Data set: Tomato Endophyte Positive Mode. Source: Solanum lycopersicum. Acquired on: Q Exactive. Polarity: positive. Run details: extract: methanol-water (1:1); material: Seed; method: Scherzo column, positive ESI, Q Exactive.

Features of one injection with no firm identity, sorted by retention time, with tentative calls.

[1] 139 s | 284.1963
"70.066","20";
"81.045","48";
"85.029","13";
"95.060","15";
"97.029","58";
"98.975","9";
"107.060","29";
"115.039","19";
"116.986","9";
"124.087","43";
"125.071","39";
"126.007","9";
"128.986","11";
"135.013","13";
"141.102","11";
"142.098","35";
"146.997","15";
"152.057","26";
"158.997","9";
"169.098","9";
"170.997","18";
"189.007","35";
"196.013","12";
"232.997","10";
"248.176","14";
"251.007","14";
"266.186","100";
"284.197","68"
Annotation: C14H26N3O3+; most likely C14H25N3O3 as [M+H]+. No structure assigned. A better scan would help confirm this.
Assigned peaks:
- m/z 284.197 C14H26N3O3+ precursor
- m/z 266.186 C14H24N3O2+ (loss of H2O)
- m/z 248.176 C14H22N3O+ (loss of 2 H2O)
- m/z 169.098 C8H13N2O2+ (loss of C6H13NO)
- m/z 142.098 C6H12N3O+ (loss of C8H14O2)
- m/z 141.102 C7H13N2O+ (loss of C7H13NO2)
- m/z 125.071 C6H9N2O+ (loss of C8H17NO2)
- m/z 124.087 C6H10N3+ (loss of C8H16O3)
- m/z 115.039 C5H7O3+ (loss of C9H19N3)
- m/z 107.060 C6H7N2+ (loss of C8H19NO3)
- m/z 97.029 C5H5O2+ (loss of C9H21N3O)
- m/z 95.060 C5H7N2+ (loss of C9H19NO3)
- m/z 85.029 C4H5O2+ (loss of C10H21N3O)
- m/z 81.045 C4H5N2+
- m/z 70.066 C4H8N+

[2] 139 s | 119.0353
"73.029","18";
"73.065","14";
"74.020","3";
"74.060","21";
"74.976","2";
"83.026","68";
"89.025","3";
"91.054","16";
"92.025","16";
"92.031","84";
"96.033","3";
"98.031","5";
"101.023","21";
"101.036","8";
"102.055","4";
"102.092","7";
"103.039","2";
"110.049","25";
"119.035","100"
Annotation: Ion formula C5H3N4+; adduct and structure open. A better scan would help confirm this.

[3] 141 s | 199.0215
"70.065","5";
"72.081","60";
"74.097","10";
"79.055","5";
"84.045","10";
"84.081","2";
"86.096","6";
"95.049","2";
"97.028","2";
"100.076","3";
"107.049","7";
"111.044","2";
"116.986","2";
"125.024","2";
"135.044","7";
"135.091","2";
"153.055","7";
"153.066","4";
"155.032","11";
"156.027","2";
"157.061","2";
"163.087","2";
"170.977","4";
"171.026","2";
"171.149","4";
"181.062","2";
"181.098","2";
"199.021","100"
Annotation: C6H8NaO6+; most likely C6H8O6 as [M+Na]+. No structure assigned.

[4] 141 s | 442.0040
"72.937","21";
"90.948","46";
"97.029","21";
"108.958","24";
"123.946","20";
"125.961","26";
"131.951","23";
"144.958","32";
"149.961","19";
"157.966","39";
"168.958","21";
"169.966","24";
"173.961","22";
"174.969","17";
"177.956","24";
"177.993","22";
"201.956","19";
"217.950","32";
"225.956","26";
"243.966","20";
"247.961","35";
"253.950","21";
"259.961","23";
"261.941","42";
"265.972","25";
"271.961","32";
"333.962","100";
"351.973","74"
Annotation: Reads as inorganic or metal-containing ion.

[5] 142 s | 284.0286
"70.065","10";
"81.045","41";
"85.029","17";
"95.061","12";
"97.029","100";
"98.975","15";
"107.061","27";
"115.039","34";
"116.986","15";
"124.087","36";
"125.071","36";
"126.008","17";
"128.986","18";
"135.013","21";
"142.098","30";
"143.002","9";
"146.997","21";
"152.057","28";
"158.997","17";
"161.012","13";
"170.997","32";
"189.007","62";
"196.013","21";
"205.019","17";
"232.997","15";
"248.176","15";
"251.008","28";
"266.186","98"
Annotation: Fragments with one fitting formula: 97.029 C5H5O2+, 81.045 C4H5N2+, 70.065 C4H8N+.

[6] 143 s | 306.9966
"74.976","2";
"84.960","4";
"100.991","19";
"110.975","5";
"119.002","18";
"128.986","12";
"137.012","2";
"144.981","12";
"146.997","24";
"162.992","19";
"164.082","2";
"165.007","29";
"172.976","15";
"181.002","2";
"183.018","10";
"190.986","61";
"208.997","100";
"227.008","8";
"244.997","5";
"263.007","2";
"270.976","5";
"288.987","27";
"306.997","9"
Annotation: Likely calcium adduct ion: CaC8H11O10+.

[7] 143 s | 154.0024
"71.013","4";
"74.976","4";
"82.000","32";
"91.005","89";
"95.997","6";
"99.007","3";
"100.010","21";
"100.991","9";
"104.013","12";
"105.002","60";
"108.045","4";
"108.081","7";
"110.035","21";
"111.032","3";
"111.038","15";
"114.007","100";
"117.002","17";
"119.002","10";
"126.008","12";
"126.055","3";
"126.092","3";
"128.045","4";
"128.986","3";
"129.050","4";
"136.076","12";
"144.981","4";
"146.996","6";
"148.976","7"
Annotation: Neutral losses: CO to 126.008.

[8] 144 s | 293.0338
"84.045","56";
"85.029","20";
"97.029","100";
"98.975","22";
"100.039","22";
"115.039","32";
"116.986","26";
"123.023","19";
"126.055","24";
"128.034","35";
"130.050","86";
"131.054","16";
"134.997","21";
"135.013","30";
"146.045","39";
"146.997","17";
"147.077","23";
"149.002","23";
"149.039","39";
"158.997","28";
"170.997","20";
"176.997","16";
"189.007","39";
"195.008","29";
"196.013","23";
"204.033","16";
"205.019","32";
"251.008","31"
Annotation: Fragments with one fitting formula: 128.034 C5H6NO3+, 115.039 C5H7O3+, 100.039 C4H6NO2+, 97.029 C5H5O2+, 85.029 C4H5O2+, 84.045 C4H6NO+.

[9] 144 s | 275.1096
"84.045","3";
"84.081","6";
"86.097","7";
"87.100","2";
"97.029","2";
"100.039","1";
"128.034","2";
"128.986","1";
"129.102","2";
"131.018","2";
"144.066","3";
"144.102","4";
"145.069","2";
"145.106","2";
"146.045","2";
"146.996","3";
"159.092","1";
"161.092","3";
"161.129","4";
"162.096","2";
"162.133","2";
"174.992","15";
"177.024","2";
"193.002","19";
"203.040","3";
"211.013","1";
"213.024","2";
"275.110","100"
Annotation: Fragments with one fitting formula: 144.102 C7H14NO2+, 144.066 C6H10NO3+, 128.034 C5H6NO3+, 100.039 C4H6NO2+, 97.029 C5H5O2+, 86.097 C5H12N+.

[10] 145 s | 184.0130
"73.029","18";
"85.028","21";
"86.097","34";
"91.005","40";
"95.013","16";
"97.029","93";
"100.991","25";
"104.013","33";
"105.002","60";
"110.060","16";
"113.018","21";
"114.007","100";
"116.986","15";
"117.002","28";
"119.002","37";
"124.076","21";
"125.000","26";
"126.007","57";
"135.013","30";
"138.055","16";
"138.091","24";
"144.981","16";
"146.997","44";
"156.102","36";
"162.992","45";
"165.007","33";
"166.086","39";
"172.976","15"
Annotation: Unknown.

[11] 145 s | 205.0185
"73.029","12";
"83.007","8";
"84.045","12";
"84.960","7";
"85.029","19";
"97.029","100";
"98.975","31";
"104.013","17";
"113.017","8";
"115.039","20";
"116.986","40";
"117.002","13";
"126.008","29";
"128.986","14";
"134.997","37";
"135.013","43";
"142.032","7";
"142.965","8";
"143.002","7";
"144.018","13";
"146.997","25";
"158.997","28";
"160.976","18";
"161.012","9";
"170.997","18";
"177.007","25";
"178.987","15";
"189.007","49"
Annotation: Fragments with one fitting formula: 115.039 C5H7O3+, 97.029 C5H5O2+, 85.029 C4H5O2+, 73.029 C3H5O2+.

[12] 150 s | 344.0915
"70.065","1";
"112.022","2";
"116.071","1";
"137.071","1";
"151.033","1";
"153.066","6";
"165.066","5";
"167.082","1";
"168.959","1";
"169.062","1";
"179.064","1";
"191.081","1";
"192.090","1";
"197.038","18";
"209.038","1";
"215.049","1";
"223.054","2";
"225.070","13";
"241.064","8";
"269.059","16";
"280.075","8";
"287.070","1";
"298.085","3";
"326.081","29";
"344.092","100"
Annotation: C13H18N3O6S+; most likely C13H17N3O6S as [M+H]+. No structure assigned.
Assigned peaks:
- m/z 344.092 C13H18N3O6S+ precursor
- m/z 326.081 C13H16N3O5S+ (loss of H2O)
- m/z 298.085 C12H16N3O4S+ (loss of CH2O2)
- m/z 280.075 C12H14N3O3S+ (loss of CH2O2 + H2O)
- m/z 269.059 C11H13N2O4S+ (loss of C2H5NO2)
- m/z 241.064 C10H13N2O3S+ (loss of C3H5NO3)
- m/z 225.070 C10H13N2O2S+ (loss of C3H5NO4)
- m/z 223.054 C10H11N2O2S+ (loss of C3H7NO4)
- m/z 197.038 C8H9N2O2S+ (loss of C5H9NO4)
- m/z 165.066 C8H9N2O2+ (loss of C5H9NO4S)
- m/z 153.066 C7H9N2O2+ (loss of C6H9NO4S)
- m/z 151.033 C7H7N2S+ (loss of C6H11NO6)
- m/z 112.022 C5H6NS+
- m/z 70.065 C4H8N+

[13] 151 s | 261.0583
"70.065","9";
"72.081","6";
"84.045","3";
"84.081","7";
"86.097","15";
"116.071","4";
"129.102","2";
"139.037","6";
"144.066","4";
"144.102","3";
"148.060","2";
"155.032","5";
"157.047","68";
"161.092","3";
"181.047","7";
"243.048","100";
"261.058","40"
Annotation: Neutral losses: H2O to 243.048. Fragments with one fitting formula: 70.065 C4H8N+.

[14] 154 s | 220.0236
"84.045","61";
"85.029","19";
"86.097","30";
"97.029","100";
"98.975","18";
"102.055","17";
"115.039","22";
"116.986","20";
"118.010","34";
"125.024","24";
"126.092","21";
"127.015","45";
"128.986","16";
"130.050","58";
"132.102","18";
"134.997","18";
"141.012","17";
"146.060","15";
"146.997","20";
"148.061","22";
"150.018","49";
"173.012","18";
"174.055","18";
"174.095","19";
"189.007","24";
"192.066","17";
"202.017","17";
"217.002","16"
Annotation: Fragments with one fitting formula: 125.024 C6H5O3+, 97.029 C5H5O2+, 85.029 C4H5O2+, 84.045 C4H6NO+.

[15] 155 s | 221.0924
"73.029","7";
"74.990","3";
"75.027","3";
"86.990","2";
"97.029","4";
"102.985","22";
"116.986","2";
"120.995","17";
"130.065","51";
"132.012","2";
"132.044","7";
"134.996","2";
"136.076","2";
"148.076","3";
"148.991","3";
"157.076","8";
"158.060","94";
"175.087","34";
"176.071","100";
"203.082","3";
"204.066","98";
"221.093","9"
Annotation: Tentatively Oxindolylalanine, NC(CC1C(=O)Nc2ccccc21)C(=O)O (C11H12N2O3, [M+H]+).
Assigned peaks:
- m/z 221.093 C11H13N2O3+ precursor
- m/z 204.066 C11H10NO3+ (loss of NH3)
- m/z 176.071 C10H10NO2+ (loss of CH3NO)
- m/z 175.087 C10H11N2O+ (loss of CH2O2)
- m/z 158.060 C10H8NO+ (loss of CH5NO2)
- m/z 157.076 C10H9N2+ (loss of CH2O2 + H2O)
- m/z 132.044 C8H6NO+ (loss of C3H7NO2)
- m/z 130.065 C9H8N+ (loss of C2H5NO3)
- m/z 73.029 C3H5O2+ (loss of C8H8N2O)
Ranked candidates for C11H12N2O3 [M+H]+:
- Oxindolylalanine, NC(CC1C(=O)Nc2ccccc21)C(=O)O 59%
- 2-amino-3-(5-hydroxy-1H-indol-4-yl)propanoic acid, NC(Cc1c(O)ccc2[nH]ccc12)C(=O)O 4%
- 3-(4-oxo-2,3-dihydro-1H-quinazolin-2-yl)propanoic acid, O=C(O)CCC1NC(=O)c2ccccc2N1 3%
- not listed 34%
